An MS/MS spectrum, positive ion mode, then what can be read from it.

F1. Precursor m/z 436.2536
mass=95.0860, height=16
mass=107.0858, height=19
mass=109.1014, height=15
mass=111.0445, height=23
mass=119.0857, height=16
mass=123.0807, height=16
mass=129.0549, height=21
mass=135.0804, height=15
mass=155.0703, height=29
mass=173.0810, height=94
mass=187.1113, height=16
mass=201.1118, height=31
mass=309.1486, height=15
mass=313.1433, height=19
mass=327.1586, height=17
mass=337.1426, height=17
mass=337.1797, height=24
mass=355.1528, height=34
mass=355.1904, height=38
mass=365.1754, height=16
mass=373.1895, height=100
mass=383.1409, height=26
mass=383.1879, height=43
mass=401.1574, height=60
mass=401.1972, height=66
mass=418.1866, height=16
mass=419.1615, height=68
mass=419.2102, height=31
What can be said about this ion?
Composition C20H38NO9+; not identified further. A better scan would help confirm this. Some main peaks are unassigned, so the spectrum may be mixed. Retention time: 387 s.

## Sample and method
Source given for the study: environmental samples
Instrument: Q Exactive
Preparation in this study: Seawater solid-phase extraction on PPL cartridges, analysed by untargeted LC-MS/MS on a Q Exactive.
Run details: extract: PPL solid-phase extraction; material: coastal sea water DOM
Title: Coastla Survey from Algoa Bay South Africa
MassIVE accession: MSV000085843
